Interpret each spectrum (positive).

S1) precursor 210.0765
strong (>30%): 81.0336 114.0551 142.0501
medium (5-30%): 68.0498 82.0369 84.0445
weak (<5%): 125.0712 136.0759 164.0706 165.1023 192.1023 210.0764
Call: [M+H]+ of C10H11NO4; best candidate, uncertain: 1-(furan-2-ylmethyl)-5-oxopyrrolidine-2-carboxylic acid, O=C(O)C1CCC(=O)N1Cc1ccco1. Likely class: Carboxylic acids and derivatives. Estimated probability 0.64. Eluted at 123 s.
Candidates for C10H11NO4 [M+H]+, with the chance of each: 64% 1-(furan-2-ylmethyl)-5-oxopyrrolidine-2-carboxylic acid, O=C(O)C1CCC(=O)N1Cc1ccco1 | 6% 1-(2-furylmethyl)-5-oxopyrrolidine-3-carboxylic acid, O=C(O)C1CC(=O)N(Cc2ccco2)C1 | 3% 5-oxo-1-(2H-pyran-2-yl)pyrrolidine-2-carboxylic acid, O=C(O)C1CCC(=O)N1C1C=CC=CO1 | 27% something else
Peak assignments: 210.0764 = C10H12NO4+ (precursor) | 142.0501 = C6H8NO3+ (C4H4O lost) | 114.0551 = C5H8NO2+ (C5H4O2 lost) | 84.0445 = C4H6NO+ (C6H6O3 lost) | 81.0336 = C5H5O+ (C5H7NO3 lost) | 68.0498 = C4H6N+ (C6H6O4 lost)

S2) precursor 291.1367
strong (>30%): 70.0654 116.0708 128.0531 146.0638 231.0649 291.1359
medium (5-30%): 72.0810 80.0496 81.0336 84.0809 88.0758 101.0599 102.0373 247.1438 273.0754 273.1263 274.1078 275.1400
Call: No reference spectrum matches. No confident formula. Mass differences fit H2O to 273.1263. Low-mass fragments fit 116.0708 C5H10NO2+, 101.0599 C5H9O2+, 88.0758 C4H10NO+, 84.0809 C5H10N+, 81.0336 C5H5O+, 80.0496 C5H6N+, 72.0810 C4H10N+, 70.0654 C4H8N+. Often a marker: 70.0654 (proline immonium); isomers are possible. Eluted at 124 s.

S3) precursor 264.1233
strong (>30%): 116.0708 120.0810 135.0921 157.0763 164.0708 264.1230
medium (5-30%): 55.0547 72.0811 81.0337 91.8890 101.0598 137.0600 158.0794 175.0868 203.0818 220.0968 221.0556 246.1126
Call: Best ion formula, uncertain: C14H18NO4+. May be an in-source fragment. Estimated probability 0.51. Eluted at 128 s.
Peak assignments: 264.1230 = C14H18NO4+ (precursor) | 246.1126 = C14H16NO3+ (H2O lost) | 220.0968 = C12H14NO3+ (C2H4O lost) | 164.0708 = C9H10NO2+ (C5H8O2 lost) | 137.0600 = C8H9O2+ (C6H9NO2 lost) | 120.0810 = C8H10N+ (C6H8O4 lost) | 116.0708 = C5H10NO2+ (C9H8O2 lost) | 101.0598 = C5H9O2+ (C9H9NO2 lost) | 81.0337 = C5H5O+ (C9H13NO3 lost) | 72.0811 = C4H10N+ (C10H8O4 lost) | 55.0547 = C4H7+

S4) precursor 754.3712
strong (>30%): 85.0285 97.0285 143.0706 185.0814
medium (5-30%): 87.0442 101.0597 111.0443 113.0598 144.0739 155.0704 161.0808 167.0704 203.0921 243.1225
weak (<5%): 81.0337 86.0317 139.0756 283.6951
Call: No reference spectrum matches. Formula candidates: C30H60NO20+, score 0.48. Low-mass fragments fit 161.0808 C7H13O4+, 155.0704 C8H11O3+, 143.0706 C7H11O3+, 113.0598 C6H9O2+, 111.0443 C6H7O2+, 101.0597 C5H9O2+, 97.0285 C5H5O2+, 87.0442 C4H7O2+, 85.0285 C4H5O2+. Eluted at 128 s.

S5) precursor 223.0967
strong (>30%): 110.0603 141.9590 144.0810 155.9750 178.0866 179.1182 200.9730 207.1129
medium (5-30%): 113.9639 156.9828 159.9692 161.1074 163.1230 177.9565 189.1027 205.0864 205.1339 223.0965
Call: Best ion formula, uncertain: C12H15O4+. Another ion of the same compound would help confirm this. Much of the strong signal is not assigned to this ion. Eluted at 128 s.

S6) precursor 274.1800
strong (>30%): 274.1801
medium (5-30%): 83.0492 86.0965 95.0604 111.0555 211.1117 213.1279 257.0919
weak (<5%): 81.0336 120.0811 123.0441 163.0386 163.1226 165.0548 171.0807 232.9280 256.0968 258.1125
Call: C17H24NO2+; most likely C17H23NO2 as [M+H]+. No structure assigned. This scan alone may not settle the call. Estimated probability 0.77. Eluted at 132 s.
Candidates for C17H23NO2 [M+H]+, with the chance of each: 6% COc1ccc2c(c1)C13CCNC(C2)C1CCC(O)C3 (in silico) | 3% COc1ccc2c(c1)C13CCCOC1(C)C(C2)NCC3 | 3% COc1ccc2c(c1)C13CCNC(C2)C1CC(O)CC3 (in silico) | 88% something else
Peak assignments: 274.1801 = C17H24NO2+ (precursor) | 213.1279 = C15H17O+ (C2H7NO lost) | 211.1117 = C15H15O+ (C2H9NO lost) | 171.0807 = C12H11O+ (C5H13NO lost) | 123.0441 = C7H7O2+ (C10H17N lost) | 120.0811 = C8H10N+ (C9H14O2 lost) | 86.0965 = C5H12N+ (C12H12O2 lost) | 83.0492 = C5H7O+ (C12H17NO lost) | 81.0336 = C5H5O+ (C12H19NO lost)

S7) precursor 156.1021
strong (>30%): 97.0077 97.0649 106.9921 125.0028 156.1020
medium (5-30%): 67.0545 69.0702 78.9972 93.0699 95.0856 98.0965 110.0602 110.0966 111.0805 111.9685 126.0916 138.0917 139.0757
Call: C8H14NO2+; most likely C8H13NO2 as [M+H]+. No structure assigned. Much of the strong signal is not assigned to this ion. Eluted at 134 s.

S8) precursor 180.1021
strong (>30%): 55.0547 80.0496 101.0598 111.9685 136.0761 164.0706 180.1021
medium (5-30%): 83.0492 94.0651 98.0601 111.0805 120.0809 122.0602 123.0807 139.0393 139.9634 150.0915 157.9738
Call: C10H14NO2+; most likely C10H14NO2 as [M]+. No structure assigned. Estimated probability 0.72. Eluted at 138 s.
Candidates for C10H14NO2 [M]+, with the chance of each: 43% carboxybutylpyridinium, O=C(O)CCCC[n+]1ccccc1 | 57% something else
Peak assignments: 180.1021 = C10H14NO2+ (precursor) | 164.0706 = C9H10NO2+ (CH4 lost) | 150.0915 = C9H12NO+ (CH2O lost) | 136.0761 = C8H10NO+ (C2H4O lost) | 123.0807 = C8H11O+ (C2H3NO lost) | 122.0602 = C7H8NO+ (C3H6O lost) | 120.0809 = C8H10N+ (C2H4O2 lost) | 111.0805 = C7H11O+ (C3H3NO lost) | 101.0598 = C5H9O2+ (C5H5N lost) | 98.0601 = C5H8NO+ (C5H6O lost) | 94.0651 = C6H8N+ (C4H6O2 lost) | 83.0492 = C5H7O+ (C5H7NO lost) | 80.0496 = C5H6N+ (C5H8O2 lost) | 55.0547 = C4H7+ (C6H7NO2 lost)

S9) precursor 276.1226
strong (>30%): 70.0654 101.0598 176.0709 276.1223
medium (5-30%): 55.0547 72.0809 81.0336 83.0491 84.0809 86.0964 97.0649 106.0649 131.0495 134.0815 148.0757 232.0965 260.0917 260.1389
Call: Best ion formula, uncertain: C15H18NO4+. This scan alone may not settle the call. Estimated probability 0.68. Eluted at 139 s.
Peak assignments: 276.1223 = C15H18NO4+ (precursor) | 260.0917 = C14H14NO4+ (CH4 lost) | 232.0965 = C13H14NO3+ (C2H4O lost) | 176.0709 = C10H10NO2+ (C5H8O2 lost) | 148.0757 = C9H10NO+ (C6H8O3 lost) | 134.0815 = C5H12NO3+ (C10H6O lost) | 131.0495 = C9H7O+ (C6H11NO3 lost) | 106.0649 = C7H8N+ (C8H10O4 lost) | 101.0598 = C5H9O2+ (C10H9NO2 lost) | 97.0649 = C6H9O+ (C9H9NO3 lost) | 86.0964 = C5H12N+ (C10H6O4 lost) | 84.0809 = C5H10N+ (C10H8O4 lost) | 83.0491 = C5H7O+ (C10H11NO3 lost) | 81.0336 = C5H5O+ (C10H13NO3 lost) | 72.0809 = C4H10N+ | 70.0654 = C4H8N+ | 55.0547 = C4H7+

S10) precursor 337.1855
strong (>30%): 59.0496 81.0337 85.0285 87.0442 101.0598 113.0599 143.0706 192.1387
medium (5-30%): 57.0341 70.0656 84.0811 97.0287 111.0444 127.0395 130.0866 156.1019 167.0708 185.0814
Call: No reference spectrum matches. No confident formula. Low-mass fragments fit 167.0708 C9H11O3+, 156.1019 C8H14NO2+, 143.0706 C7H11O3+, 130.0866 C6H12NO2+, 127.0395 C6H7O3+, 113.0599 C6H9O2+, 111.0444 C6H7O2+, 101.0598 C5H9O2+, 97.0287 C5H5O2+, 87.0442 C4H7O2+, 85.0285 C4H5O2+, 84.0811 C5H10N+, 81.0337 C5H5O+, 70.0656 C4H8N+, 59.0496 C3H7O+. Often a marker: 84.0811 (lysine or pipecolate immonium), 70.0656 (proline immonium); isomers are possible. Eluted at 139 s.

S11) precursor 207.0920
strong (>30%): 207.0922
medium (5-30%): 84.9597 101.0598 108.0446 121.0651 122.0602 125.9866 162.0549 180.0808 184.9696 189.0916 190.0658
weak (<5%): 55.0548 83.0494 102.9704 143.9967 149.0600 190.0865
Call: The ion is C14H11N2+. May be an in-source fragment. Eluted at 142 s.

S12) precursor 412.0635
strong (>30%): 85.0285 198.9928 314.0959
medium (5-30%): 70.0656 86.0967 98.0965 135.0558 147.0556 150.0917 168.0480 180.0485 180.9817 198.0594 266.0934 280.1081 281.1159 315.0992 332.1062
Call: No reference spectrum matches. No confident formula. Mass differences fit SO3 to 332.1062. Low-mass fragments fit 150.0917 C9H12NO+, 98.0965 C6H12N+, 86.0967 C5H12N+, 85.0285 C4H5O2+, 70.0656 C4H8N+. Eluted at 142 s.

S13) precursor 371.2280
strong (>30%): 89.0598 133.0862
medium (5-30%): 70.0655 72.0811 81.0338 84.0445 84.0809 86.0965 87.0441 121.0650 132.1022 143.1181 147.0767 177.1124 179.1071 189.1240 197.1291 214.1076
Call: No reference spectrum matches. No confident formula. Low-mass fragments fit 147.0767 C5H11N2O3+, 143.1181 C7H15N2O+, 133.0862 C6H13O3+, 132.1022 C6H14NO2+, 121.0650 C8H9O+, 89.0598 C4H9O2+, 87.0441 C4H7O2+, 86.0965 C5H12N+, 84.0809 C5H10N+, 84.0445 C4H6NO+, 81.0338 C5H5O+, 72.0811 C4H10N+, 70.0655 C4H8N+. Often a marker: 133.0862 (polyethylene glycol unit), 89.0598 (polyethylene glycol unit), 86.0965 (leucine or isoleucine immonium); isomers are possible. Eluted at 143 s.

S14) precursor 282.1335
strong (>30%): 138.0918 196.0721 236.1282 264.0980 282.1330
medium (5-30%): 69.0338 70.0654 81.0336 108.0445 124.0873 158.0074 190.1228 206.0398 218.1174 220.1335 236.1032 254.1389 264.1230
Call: C14H20NO5+; most likely C14H19NO5 as [M+H]+. No structure assigned. Estimated probability 0.88. Eluted at 145 s.
Peak assignments: 282.1330 = C14H20NO5+ (precursor) | 264.1230 = C14H18NO4+ (H2O lost) | 254.1389 = C13H20NO4+ (CO lost) | 236.1282 = C13H18NO3+ (CH2O2 lost) | 220.1335 = C13H18NO2+ (CH2O3 lost) | 218.1174 = C13H16NO2+ (CH2O2 + H2O lost) | 190.1228 = C12H16NO+ (C2H4O4 lost) | 138.0918 = C8H12NO+ (C6H8O4 lost) | 108.0445 = C6H6NO+ (C8H14O4 lost) | 81.0336 = C5H5O+ | 70.0654 = C4H8N+ | 69.0338 = C4H5O+

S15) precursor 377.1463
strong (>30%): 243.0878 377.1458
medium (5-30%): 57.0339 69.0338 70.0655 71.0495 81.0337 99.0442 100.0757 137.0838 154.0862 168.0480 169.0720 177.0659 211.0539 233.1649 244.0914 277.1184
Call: [M+H]+ of C17H20N4O6; best candidate, uncertain: Riboflavin, Cc1cc2nc3c(=O)[nH]c(=O)nc-3n(CC(O)C(O)C(O)CO)c2cc1C. Likely class: Pteridines and derivatives. Estimated probability 0.58. Eluted at 145 s.
Candidates for C17H20N4O6 [M+H]+, with the chance of each: 58% Riboflavin, Cc1cc2nc3c(=O)[nH]c(=O)nc-3n(CC(O)C(O)C(O)CO)c2cc1C | 4% Cc1ccc2c(nc3c(=O)[nH]c(=O)nc-3n2CC(O)C(O)C(O)CO)c1C | 38% something else
Peak assignments: 377.1458 = C17H21N4O6+ (precursor) | 277.1184 = C14H17N2O4+ (C3H4N2O2 lost) | 243.0878 = C12H11N4O2+ (C5H10O4 lost) | 233.1649 = C14H21N2O+ (C3N2O5 lost) | 177.0659 = C9H9N2O2+ | 169.0720 = C6H9N4O2+ | 154.0862 = C8H12NO2+ | 100.0757 = C5H10NO+ | 99.0442 = C5H7O2+ | 81.0337 = C5H5O+ | 71.0495 = C4H7O+ | 70.0655 = C4H8N+ | 69.0338 = C4H5O+ | 57.0339 = C3H5O+

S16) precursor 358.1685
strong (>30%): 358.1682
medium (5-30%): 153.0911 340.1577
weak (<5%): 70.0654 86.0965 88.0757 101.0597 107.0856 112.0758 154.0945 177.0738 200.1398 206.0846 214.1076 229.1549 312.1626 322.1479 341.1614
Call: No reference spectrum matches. Formula candidates: C17H28NO5S+, score 0.88. If C17H28NO5S+: fragments: 340.1577 C17H26NO4S+, 322.1479 C17H24NO3S+, 312.1626 C16H26NO3S+, 214.1076 C10H16NO4+, 206.0846 C8H16NO3S+, 177.0738 C11H13S+, 153.0911 C9H13O2+, 112.0758 C6H10NO+, 107.0856 C8H11+, 101.0597 C5H9O2+, 88.0757 C4H10NO+, 86.0965 C5H12N+, 70.0654 C4H8N+. Mass differences fit H2O to 340.1577, CH2O2 to 312.1626. Eluted at 147 s.

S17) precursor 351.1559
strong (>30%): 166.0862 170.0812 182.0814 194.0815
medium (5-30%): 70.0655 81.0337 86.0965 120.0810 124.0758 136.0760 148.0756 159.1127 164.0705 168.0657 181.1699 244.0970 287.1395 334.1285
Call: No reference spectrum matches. Formula candidates: C17H23N2O6+, score 0.62. If C17H23N2O6+: main product ions: 334.1285 C17H20NO6+, 287.1395 C16H19N2O3+, 244.0970 C14H14NO3+, 194.0815 C10H12NO3+, 182.0814 C9H12NO3+, 170.0812 C8H12NO3+, 168.0657 C8H10NO3+, 166.0862 C9H12NO2+, 164.0705 C9H10NO2+, 159.1127 C7H15N2O2+, 148.0756 C9H10NO+, 136.0760 C8H10NO+, 124.0758 C7H10NO+, 120.0810 C8H10N+, 86.0965 C5H12N+, 81.0337 C5H5O+, 70.0655 C4H8N+. Mass differences fit CH2O2 + H2O to 287.1395, C8H13NO5 to 148.0756. Eluted at 148 s.

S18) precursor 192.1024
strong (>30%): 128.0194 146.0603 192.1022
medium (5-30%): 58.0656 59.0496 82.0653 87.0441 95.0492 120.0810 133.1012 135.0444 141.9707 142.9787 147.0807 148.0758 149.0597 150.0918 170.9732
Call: Best ion formula, uncertain: C11H14NO2+. Estimated probability 0.76. Eluted at 148 s.
Peak assignments: 192.1022 = C11H14NO2+ (precursor) | 150.0918 = C9H12NO+ (C2H2O lost) | 149.0597 = C9H9O2+ (C2H5N lost) | 148.0758 = C9H10NO+ (C2H4O lost) | 147.0807 = C10H11O+ (CH3NO lost) | 146.0603 = C9H8NO+ (C2H6O lost) | 135.0444 = C8H7O2+ (C3H7N lost) | 133.1012 = C10H13+ (CHNO2 lost) | 120.0810 = C8H10N+ (C3H4O2 lost) | 95.0492 = C6H7O+ (C5H7NO lost) | 87.0441 = C4H7O2+ (C7H7N lost) | 82.0653 = C5H8N+ (C6H6O2 lost) | 59.0496 = C3H7O+ (C8H7NO lost) | 58.0656 = C3H8N+ (C8H6O2 lost)

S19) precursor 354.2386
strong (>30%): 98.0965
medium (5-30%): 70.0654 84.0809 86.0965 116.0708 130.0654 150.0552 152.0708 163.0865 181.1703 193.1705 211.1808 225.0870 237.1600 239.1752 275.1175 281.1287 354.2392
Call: C18H32N3O4+; most likely C18H31N3O4 as [M+H]+. No structure assigned. Estimated probability 0.89. Eluted at 149 s.
Peak assignments: 354.2392 = C18H32N3O4+ (precursor) | 239.1752 = C13H23N2O2+ (C5H9NO2 lost) | 237.1600 = C13H21N2O2+ (C5H11NO2 lost) | 225.0870 = C10H13N2O4+ (C8H19N lost) | 211.1808 = C12H23N2O+ (C6H9NO3 lost) | 193.1705 = C12H21N2+ (C6H11NO4 lost) | 181.1703 = C11H21N2+ (C7H11NO4 lost) | 163.0865 = C9H11N2O+ (C9H21NO3 lost) | 152.0708 = C8H10NO2+ | 150.0552 = C8H8NO2+ | 130.0654 = C9H8N+ | 116.0708 = C5H10NO2+ | 98.0965 = C6H12N+ | 86.0965 = C5H12N+ | 84.0809 = C5H10N+ | 70.0654 = C4H8N+

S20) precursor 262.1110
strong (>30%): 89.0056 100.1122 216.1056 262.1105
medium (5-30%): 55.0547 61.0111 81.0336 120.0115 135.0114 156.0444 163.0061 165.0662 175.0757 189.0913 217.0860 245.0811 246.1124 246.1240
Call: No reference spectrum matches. Formula candidates: C11H20NO4S+, score 0.83. If right, neutral C11H19NO4S, [M+H]+. If C11H20NO4S+: assigned ions: 216.1056 C10H18NO2S+, 175.0757 C11H11O2+, 163.0061 C5H7O4S+, 135.0114 C4H7O3S+, 120.0115 C3H6NO2S+, 100.1122 C6H14N+, 89.0056 C3H5OS+, 81.0336 C5H5O+, 61.0111 C2H5S+, 55.0547 C4H7+. Mass differences fit CH2O2 to 216.1056. Eluted at 152 s.

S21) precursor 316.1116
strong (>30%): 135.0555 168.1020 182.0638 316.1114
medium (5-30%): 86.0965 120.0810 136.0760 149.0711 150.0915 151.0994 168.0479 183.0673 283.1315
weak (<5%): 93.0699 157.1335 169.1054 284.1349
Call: [M+H]+ of C16H17N3O2S, probably 5-O-Desmethyl Omeprazole Sulfide, COc1c(C)cnc(CSc2nc3ccc(O)cc3[nH]2)c1C. Likely class: Benzimidazoles. Estimated probability 0.77. Eluted at 157 s.
Candidates for C16H17N3O2S [M+H]+, with the chance of each: 77% 5-O-Desmethyl Omeprazole Sulfide, COc1c(C)cnc(CSc2nc3ccc(O)cc3[nH]2)c1C | 23% something else
Peak assignments: 316.1114 = C16H18N3O2S+ (precursor) | 283.1315 = C16H17N3O2+• | 182.0638 = C9H12NOS+ from *SCc1ncc(C)c(OC)c1C | 168.1020 = C9H14NO2+ (C7H4N2S lost) | 168.0479 = C8H10NOS+ (C8H8N2O lost) | 151.0994 = C9H13NO+• | 150.0915 = C9H12NO+ from *Cc1ncc(C)c(OC)c1C | 149.0711 = C8H9N2O+ (C8H9NOS lost) | 136.0760 = C8H10NO+ from *c1ncc(C)c(OC)c1C | 135.0555 = C7H7N2O+ from *c1nc2ccc(O)cc2[nH]1 | 120.0810 = C8H10N+ (C8H8N2O2S lost) | 86.0965 = C5H12N+

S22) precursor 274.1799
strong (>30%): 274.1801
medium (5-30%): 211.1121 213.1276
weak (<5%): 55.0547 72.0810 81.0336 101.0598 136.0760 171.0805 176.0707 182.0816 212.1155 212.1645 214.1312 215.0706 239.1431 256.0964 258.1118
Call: Best ion formula, uncertain: C17H24NO2+. Estimated probability 0.68. Eluted at 159 s.
Peak assignments: 274.1801 = C17H24NO2+ (precursor) | 239.1431 = C17H19O+ (H2O + NH3 lost) | 213.1276 = C15H17O+ (C2H7NO lost) | 211.1121 = C15H15O+ (C2H9NO lost) | 176.0707 = C10H10NO2+ (C7H14 lost) | 171.0805 = C12H11O+ (C5H13NO lost) | 136.0760 = C8H10NO+ (C9H14O lost) | 101.0598 = C5H9O2+ (C12H15N lost) | 81.0336 = C5H5O+ (C12H19NO lost) | 72.0810 = C4H10N+ | 55.0547 = C4H7+

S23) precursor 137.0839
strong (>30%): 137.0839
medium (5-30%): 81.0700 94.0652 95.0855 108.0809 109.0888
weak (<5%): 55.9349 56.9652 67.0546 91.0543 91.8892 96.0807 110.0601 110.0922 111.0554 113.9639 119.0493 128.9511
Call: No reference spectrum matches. No confident formula. Mass differences fit CO to 109.0888. Low-mass fragments fit 110.0601 C6H8NO+, 108.0809 C7H10N+, 96.0807 C6H10N+, 95.0855 C7H11+, 94.0652 C6H8N+, 91.0543 C7H7+, 81.0700 C6H9+, 67.0546 C5H7+. Eluted at 161 s.

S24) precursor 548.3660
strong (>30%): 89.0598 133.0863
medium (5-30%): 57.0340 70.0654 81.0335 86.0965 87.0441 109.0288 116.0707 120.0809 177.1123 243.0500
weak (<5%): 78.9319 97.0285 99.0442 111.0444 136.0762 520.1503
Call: Best ion formula, uncertain: C24H54NO12+. Estimated probability 0.66. Eluted at 161 s.
Peak assignments: 243.0500 = C10H11O7+ | 177.1123 = C8H17O4+ | 133.0863 = C6H13O3+ | 120.0809 = C8H10N+ | 116.0707 = C5H10NO2+ | 111.0444 = C6H7O2+ | 109.0288 = C6H5O2+ | 99.0442 = C5H7O2+ | 97.0285 = C5H5O2+ | 89.0598 = C4H9O2+ | 87.0441 = C4H7O2+ | 86.0965 = C5H12N+ | 81.0335 = C5H5O+ | 70.0654 = C4H8N+ | 57.0340 = C3H5O+

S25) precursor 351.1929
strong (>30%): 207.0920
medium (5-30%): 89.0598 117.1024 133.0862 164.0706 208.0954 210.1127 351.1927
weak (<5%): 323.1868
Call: C19H23N6O+; most likely C19H22N6O as [M+H]+. No structure assigned. Estimated probability 0.79. Eluted at 163 s.
Candidates for C19H22N6O [M+H]+, with the chance of each: 17% CC(C)C(NCc1ccc(-c2ccccc2-c2nn[nH]n2)cc1)C(N)=O (in silico) | 83% something else
Peak assignments: 351.1927 = C19H23N6O+ (precursor) | 207.0920 = C14H11N2+ (C5H12N4O lost) | 117.1024 = C5H13N2O+
